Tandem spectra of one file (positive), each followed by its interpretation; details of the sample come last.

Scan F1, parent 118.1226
58.065 (100) [C3H8N+]
72.081 (87) [C4H10N+]
45.034 (85) [C2H5O+]
44.050 (84) [C2H6N+]
59.073 (37)
74.096 (32) [C4H12N+]
100.111 (32) [C6H14N+]
118.123 (15) [C6H16NO+ (precursor)]
76.932 (14)
72.936 (12)
ID: Likely N,N-Diethylethanolamine, CCN(CC)CCO (C6H15NO, [M+H]+).
Candidates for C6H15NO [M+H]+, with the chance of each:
- N,N-Diethylethanolamine, CCN(CC)CCO 0.78
- none of these 0.22

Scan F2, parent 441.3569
377.340 (100) [C25H45O2+]
125.096 (21) [C8H13O+]
95.086 (20) [C7H11+]
143.106 (17) [C8H15O2+]
387.318 (15)
83.085 (15) [C6H11+]
71.085 (13) [C5H11+]
81.070 (13) [C6H9+]
97.103 (13)
57.071 (9) [C4H9+]
ID: Best ion formula, uncertain: C26H49O5+.

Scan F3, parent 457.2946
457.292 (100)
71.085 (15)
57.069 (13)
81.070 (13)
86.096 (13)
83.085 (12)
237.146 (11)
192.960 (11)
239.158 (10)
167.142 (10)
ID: Small ions: 86.096 C5H12N+, 81.070 C6H9+, 71.085 C5H11+.

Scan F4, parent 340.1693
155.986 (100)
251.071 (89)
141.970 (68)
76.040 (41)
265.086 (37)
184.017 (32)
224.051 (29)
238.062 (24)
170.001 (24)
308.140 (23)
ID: Unassigned.

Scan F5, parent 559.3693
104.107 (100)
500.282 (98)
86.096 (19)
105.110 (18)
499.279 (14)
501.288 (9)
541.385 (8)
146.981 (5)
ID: Small ions: 104.107 C5H14NO+, 86.096 C5H12N+. Possible markers: 104.107 (choline), 86.096 (leucine or isoleucine immonium).

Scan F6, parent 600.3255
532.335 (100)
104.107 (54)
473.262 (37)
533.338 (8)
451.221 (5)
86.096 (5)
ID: Small ions: 104.107 C5H14NO+, 86.096 C5H12N+. Possible markers: 104.107 (choline).

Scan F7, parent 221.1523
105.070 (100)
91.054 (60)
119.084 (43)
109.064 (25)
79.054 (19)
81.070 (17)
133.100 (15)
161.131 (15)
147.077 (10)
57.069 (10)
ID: Mass differences fit C2H4O2 to 161.131. Small ions: 105.070 C8H9+, 91.054 C7H7+, 81.070 C6H9+, 79.054 C6H7+. Possible markers: 91.054 (benzyl or tropylium).

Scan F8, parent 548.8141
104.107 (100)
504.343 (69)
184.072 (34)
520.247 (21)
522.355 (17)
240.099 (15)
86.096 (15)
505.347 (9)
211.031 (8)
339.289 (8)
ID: Small ions: 104.107 C5H14NO+, 86.096 C5H12N+. Possible markers: 104.107 (choline).

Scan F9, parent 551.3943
155.106 (100) [C9H15O2+]
551.390 (38) [C32H55O7+ (precursor)]
533.385 (18)
95.086 (13) [C7H11+]
379.283 (11) [C23H39O4+]
137.095 (8) [C9H13O+]
109.103 (7)
120.966 (6)
71.049 (5) [C4H7O+]
361.272 (5) [C23H37O3+]
ID: Best ion formula, uncertain: C32H55O7+.

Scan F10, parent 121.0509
121.051 (100) [C5H5N4+ (precursor)]
94.040 (65) [C4H4N3+]
67.029 (16) [C3H3N2+]
52.019 (10) [C3H2N+]
43.030 (7)
79.053 (6)
65.039 (2)
77.040 (2)
ID: Likely Purine, c1ncc2nc[nH]c2n1 (C5H4N4, [M+H]+).
Candidates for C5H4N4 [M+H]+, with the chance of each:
- Purine, c1ncc2nc[nH]c2n1 0.85
- none of these 0.15

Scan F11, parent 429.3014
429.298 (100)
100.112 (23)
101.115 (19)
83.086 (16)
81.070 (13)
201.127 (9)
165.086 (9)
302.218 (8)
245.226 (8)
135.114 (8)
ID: Small ions: 100.112 C6H14N+, 81.070 C6H9+.

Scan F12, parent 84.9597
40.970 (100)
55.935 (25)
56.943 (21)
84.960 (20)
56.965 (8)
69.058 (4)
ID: Likely inorganic or metal-containing ion.

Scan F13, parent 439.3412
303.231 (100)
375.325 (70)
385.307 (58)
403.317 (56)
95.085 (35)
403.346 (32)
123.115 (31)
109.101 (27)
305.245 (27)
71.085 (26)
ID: Mass differences fit CH2O2 + H2O to 375.325. Small ions: 109.101 C8H13+, 71.085 C5H11+.

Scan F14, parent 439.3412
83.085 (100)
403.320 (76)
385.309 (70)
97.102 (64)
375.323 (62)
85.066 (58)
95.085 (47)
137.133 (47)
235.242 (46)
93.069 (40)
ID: Mass differences fit 2 H2O to 403.320, 3 H2O to 385.309. Small ions: 95.085 C7H11+, 83.085 C6H11+. Ranked ion formulas (unconfirmed): C26H47O5+ (score 0.36, explains 39%).

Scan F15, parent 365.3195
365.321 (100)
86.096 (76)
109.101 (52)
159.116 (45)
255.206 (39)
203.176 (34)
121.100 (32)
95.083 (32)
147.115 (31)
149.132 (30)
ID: Small ions: 159.116 C12H15+, 149.132 C11H17+, 109.101 C8H13+, 86.096 C5H12N+. Possible markers: 86.096 (leucine or isoleucine immonium).

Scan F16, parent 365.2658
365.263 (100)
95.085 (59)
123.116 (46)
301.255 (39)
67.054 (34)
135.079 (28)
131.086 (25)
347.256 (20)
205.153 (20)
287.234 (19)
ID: Mass differences fit H2O to 347.256. Small ions: 95.085 C7H11+, 67.054 C5H7+.

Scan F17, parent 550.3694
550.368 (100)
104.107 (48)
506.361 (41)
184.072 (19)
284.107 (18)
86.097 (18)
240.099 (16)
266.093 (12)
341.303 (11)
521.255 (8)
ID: Small ions: 104.107 C5H14NO+. Possible markers: 104.107 (choline).

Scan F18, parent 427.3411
391.319 (100)
363.325 (81) [C24H43O2+]
57.070 (39) [C4H9+]
71.087 (36)
109.102 (25) [C8H13+]
141.128 (21) [C9H17O+]
279.231 (19) [C18H31O2+]
373.306 (17)
69.071 (13) [C5H9+]
345.311 (13)
ID: Best ion formula, uncertain: C25H47O5+.

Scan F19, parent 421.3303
385.309 (100) [C26H41O2+]
403.319 (51) [C26H43O3+]
67.054 (41) [C5H7+]
305.241 (36)
249.185 (25) [C16H25O2+]
367.299 (24) [C26H39O+]
287.238 (23)
301.217 (18)
375.326 (17) [C25H43O2+]
163.110 (17)
ID: Best ion formula, uncertain: C26H45O4+.
Candidates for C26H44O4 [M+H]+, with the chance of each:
- Obeticholic acid, CCC1C(O)C2C3CCC(C(C)CCC(=O)O)C3(C)CCC2C2(C)CCC(O)CC12 0.10
- CC(CCCC(C)(C)O)C1CCC2C(=CC=C3CC(O)C(O)C(O)C3)CCCC21C 0.04
- CC(C)CCCC(C)C1CCC2C3CC(C(=O)O)C(C)(CCC(=O)O)C3CCC12C 0.04
- none of these 0.82

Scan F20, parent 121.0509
121.051 (100) [C5H5N4+ (precursor)]
94.040 (100) [C4H4N3+]
67.030 (14) [C3H3N2+]
52.019 (10) [C3H2N+]
77.038 (5)
93.068 (3)
64.978 (3)
ID: Likely Purine, c1ncc2nc[nH]c2n1 (C5H4N4, [M+H]+).
Candidates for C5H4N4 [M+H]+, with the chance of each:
- Purine, c1ncc2nc[nH]c2n1 0.85
- none of these 0.15

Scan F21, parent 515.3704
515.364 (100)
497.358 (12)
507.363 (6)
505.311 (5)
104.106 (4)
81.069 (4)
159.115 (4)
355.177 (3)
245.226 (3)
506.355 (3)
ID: Mass differences fit H2O to 497.358.

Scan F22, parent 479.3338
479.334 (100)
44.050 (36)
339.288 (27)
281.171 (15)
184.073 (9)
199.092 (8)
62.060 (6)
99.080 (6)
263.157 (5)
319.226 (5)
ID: Small ions: 99.080 C6H11O+, 62.060 C2H8NO+, 44.050 C2H6N+.

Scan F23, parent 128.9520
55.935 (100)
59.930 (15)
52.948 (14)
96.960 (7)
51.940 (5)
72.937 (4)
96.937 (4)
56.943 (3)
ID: Likely inorganic or metal-containing ion.

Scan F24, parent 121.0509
121.050 (100) [C5H5N4+ (precursor)]
94.039 (50) [C4H4N3+]
67.030 (22) [C3H3N2+]
52.019 (6) [C3H2N+]
77.038 (3)
79.054 (2)
ID: Likely Purine, c1ncc2nc[nH]c2n1 (C5H4N4, [M+H]+).
Candidates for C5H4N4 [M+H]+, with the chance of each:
- Purine, c1ncc2nc[nH]c2n1 0.86
- none of these 0.14

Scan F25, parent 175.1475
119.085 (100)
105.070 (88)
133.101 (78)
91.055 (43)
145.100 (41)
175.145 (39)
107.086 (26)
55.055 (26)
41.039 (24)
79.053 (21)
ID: Mass differences fit C3H6 to 133.101, C4H8 to 119.085. Small ions: 133.101 C10H13+, 105.070 C8H9+.

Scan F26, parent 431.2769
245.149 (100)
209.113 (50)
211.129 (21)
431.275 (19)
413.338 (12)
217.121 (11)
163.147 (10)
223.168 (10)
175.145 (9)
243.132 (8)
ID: Best ion formula, uncertain: C24H40NaO5+.

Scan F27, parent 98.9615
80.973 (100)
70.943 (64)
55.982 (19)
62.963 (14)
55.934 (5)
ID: Likely inorganic or metal-containing ion.

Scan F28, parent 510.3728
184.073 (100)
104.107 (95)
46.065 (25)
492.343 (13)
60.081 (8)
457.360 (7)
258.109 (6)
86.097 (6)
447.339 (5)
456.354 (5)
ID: Small ions: 104.107 C5H14NO+, 60.081 C3H10N+, 46.065 C2H8N+. Possible markers: 104.107 (choline).

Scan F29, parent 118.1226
44.050 (100) [C2H6N+]
59.074 (46)
45.034 (45) [C2H5O+]
58.066 (34) [C3H8N+]
72.081 (33) [C4H10N+]
100.112 (26) [C6H14N+]
55.934 (9)
67.934 (9)
72.937 (9)
118.120 (9)
ID: Likely N,N-Diethylethanolamine, CCN(CC)CCO (C6H15NO, [M+H]+).
Candidates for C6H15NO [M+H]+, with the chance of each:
- N,N-Diethylethanolamine, CCN(CC)CCO 0.77
- none of these 0.23

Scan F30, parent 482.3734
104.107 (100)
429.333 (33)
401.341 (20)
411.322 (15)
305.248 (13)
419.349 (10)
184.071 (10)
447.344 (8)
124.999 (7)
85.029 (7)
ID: Small ions: 104.107 C5H14NO+, 85.029 C4H5O2+. Possible markers: 104.107 (choline).

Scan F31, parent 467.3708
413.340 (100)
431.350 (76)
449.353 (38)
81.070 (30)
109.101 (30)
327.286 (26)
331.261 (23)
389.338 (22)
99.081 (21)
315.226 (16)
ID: Mass differences fit 2 H2O to 431.350, 3 H2O to 413.340. Small ions: 109.101 C8H13+, 81.070 C6H9+.

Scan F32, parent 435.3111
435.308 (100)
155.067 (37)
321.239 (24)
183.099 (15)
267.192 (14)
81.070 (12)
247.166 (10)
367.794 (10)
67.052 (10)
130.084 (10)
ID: Small ions: 81.070 C6H9+.

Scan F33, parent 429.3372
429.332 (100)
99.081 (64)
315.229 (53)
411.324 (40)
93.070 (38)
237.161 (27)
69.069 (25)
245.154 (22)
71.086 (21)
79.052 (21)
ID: Small ions: 99.081 C6H11O+, 93.070 C7H9+, 71.086 C5H11+.

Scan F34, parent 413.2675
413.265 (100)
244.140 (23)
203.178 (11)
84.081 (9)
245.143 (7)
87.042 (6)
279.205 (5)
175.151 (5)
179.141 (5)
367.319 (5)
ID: No confident match or formula.

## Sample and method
Sample origin: Homo sapiens
Mass spectrometer: 6545 Q-TOF LC/MS
Study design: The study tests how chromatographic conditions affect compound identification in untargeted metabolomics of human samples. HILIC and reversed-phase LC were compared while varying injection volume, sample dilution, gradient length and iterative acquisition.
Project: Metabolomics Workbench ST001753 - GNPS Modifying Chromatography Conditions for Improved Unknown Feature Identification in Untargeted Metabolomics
